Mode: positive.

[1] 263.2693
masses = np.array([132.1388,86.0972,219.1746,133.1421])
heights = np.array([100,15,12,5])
assignment = ["C7H18NO+","C5H12N+","",""]
Which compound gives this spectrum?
Tentative composition C14H35N2O2+. Confidence 0.78. Elutes at 10.1 min.

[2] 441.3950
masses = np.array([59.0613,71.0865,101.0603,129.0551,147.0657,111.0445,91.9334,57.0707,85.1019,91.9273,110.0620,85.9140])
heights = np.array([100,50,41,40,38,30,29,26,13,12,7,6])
assignment = ["","C5H11+","C5H9O2+","C6H9O3+","C6H11O4+","C6H7O2+","","C4H9+","C6H13+","","",""]
What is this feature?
Ion C27H53O4+, likely [M+H]+ of C27H52O4; structure open. Likely class: Fatty Acyls. Confidence 0.88. Elutes at 10.2 min.
Candidates for C27H52O4 [M+H]+, with the chance of each: 0.14 CCCCCCCCCCCCCOC(=O)CCCCC(=O)OCCCCCCCC (in silico); 0.86 not listed

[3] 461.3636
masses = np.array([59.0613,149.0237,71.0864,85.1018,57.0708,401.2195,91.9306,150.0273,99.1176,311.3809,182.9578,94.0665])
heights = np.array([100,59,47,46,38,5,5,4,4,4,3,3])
assignment = ["","C8H5O3+","C5H11+","C6H13+","C4H9+","","","","C7H15+","","",""]
What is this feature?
Composition C29H49O4+; not identified further. Likely class: Benzene and substituted derivatives. Confidence 1.00. Elutes at 10.3 min.

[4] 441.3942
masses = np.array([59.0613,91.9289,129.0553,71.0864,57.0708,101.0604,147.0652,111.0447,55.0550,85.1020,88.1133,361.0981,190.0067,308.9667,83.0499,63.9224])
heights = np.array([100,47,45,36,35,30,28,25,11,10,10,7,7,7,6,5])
assignment = ["","","C6H9O3+","C5H11+","C4H9+","C5H9O2+","C6H11O4+","C6H7O2+","C4H7+","C6H13+","","","","","C5H7O+",""]
What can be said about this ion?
Ion C27H53O4+, likely [M+H]+ of C27H52O4; structure open. Likely class: Fatty Acyls. Confidence 0.88. Elutes at 10.1 min.
Candidates for C27H52O4 [M+H]+, with the chance of each: 0.14 CCCCCCCCCCCCCOC(=O)CCCCC(=O)OCCCCCCCC (in silico); 0.86 not listed

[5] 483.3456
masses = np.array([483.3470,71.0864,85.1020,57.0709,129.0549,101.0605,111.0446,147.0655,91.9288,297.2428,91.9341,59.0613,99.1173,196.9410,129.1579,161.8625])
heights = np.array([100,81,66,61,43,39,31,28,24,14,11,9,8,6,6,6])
assignment = ["C29H48NaO4+ precursor","C5H11+","C6H13+","C4H9+","C6H9O3+","C5H9O2+","C6H7O2+","C6H11O4+","","","","","C7H15+","","",""]
Which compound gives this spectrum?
[M+Na]+ of C29H48O4; a weak lead is 2-O-(8-methylnonyl) 1-O-undecyl benzene-1,2-dicarboxylate, CCCCCCCCCCCOC(=O)c1ccccc1C(=O)OCCCCCCCC(C)C or something close to it. This ion alone may not settle the call. Confidence 0.50. Elutes at 9.9 min.

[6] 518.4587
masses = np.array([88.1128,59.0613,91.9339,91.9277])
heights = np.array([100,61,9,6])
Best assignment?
Small ions: 88.1128 C5H14N+, 59.0613 C2H7N2+. Elutes at 10.2 min.

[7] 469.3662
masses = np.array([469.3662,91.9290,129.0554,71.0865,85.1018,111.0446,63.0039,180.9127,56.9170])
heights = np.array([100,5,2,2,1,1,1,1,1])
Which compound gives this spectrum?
Small ions: 85.1018 C6H13+, 71.0865 C5H11+. Elutes at 9.9 min.

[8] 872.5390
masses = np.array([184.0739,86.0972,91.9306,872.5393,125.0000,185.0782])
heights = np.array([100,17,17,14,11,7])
assignment = ["","C5H12N+","","C47H80NNaO10P+ precursor","",""]
Identity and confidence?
Tentative composition C47H80NNaO10P+. This ion alone may not settle the call. Confidence 0.75. Elutes at 10.1 min.

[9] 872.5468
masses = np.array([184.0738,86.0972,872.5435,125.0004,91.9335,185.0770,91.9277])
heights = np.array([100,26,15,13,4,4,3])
assignment = ["","C5H12N+","C47H80NNaO10P+ precursor","","","",""]
Identity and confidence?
Tentative composition C47H80NNaO10P+. This ion alone may not settle the call. Confidence 0.72. Elutes at 9.9 min.

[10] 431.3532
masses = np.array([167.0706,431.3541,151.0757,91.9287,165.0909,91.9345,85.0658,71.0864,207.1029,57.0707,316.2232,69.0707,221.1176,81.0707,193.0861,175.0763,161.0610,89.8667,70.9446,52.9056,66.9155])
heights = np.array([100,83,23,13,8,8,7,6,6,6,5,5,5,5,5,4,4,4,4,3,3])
assignment = ["C9H11O3+","C28H47O3+ precursor","C9H11O2+","","C10H13O2+","","C5H9O+","C5H11+","C12H15O3+","C4H9+","","C5H9+","C13H17O3+","C6H9+","C11H13O3+","C11H11O2+","C10H9O2+","","","",""]
Which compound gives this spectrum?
Tentative composition C28H47O3+. This scan alone may not settle the call. Confidence 0.72. Elutes at 10.2 min.

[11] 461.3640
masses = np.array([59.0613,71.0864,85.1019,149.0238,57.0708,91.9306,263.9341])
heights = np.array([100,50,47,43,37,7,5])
assignment = ["","C5H11+","C6H13+","C8H5O3+","C4H9+","",""]
Annotation?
Composition C29H49O4+; not identified further. Likely class: Benzene and substituted derivatives. Confidence 1.00. Elutes at 10.1 min.

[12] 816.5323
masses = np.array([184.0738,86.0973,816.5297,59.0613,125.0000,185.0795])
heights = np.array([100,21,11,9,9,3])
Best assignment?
Small ions: 86.0973 C5H12N+, 59.0613 C2H7N2+. Elutes at 9.8 min.

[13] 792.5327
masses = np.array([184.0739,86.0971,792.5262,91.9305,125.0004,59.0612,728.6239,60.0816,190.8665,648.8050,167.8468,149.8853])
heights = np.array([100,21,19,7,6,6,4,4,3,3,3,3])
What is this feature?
Small ions: 86.0971 C5H12N+, 59.0612 C2H7N2+. Elutes at 10.3 min.

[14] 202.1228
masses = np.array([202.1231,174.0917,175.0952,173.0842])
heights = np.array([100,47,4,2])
assignment = ["C13H16NO+ precursor","C11H12NO+ (C2H4 lost)","",""]
Identity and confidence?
Tentatively 6-ethoxy-2,4-dimethylquinoline, CCOc1ccc2nc(C)cc(C)c2c1 (C13H15NO, [M+H]+). Confidence 0.66. Elutes at 10.0 min.
Candidates for C13H15NO [M+H]+, with the chance of each: 0.66 6-ethoxy-2,4-dimethylquinoline, CCOc1ccc2nc(C)cc(C)c2c1; 0.34 not listed

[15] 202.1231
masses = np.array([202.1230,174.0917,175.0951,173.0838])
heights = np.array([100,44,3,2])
assignment = ["C13H16NO+ precursor","C11H12NO+ (C2H4 lost)","",""]
Best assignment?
Tentatively 6-ethoxy-2,4-dimethylquinoline, CCOc1ccc2nc(C)cc(C)c2c1 (C13H15NO, [M+H]+). Confidence 0.66. Elutes at 10.3 min.
Candidates for C13H15NO [M+H]+, with the chance of each: 0.66 6-ethoxy-2,4-dimethylquinoline, CCOc1ccc2nc(C)cc(C)c2c1; 0.34 not listed

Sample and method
Source: Homo sapiens
Instrument: Q-Exactive
Preparation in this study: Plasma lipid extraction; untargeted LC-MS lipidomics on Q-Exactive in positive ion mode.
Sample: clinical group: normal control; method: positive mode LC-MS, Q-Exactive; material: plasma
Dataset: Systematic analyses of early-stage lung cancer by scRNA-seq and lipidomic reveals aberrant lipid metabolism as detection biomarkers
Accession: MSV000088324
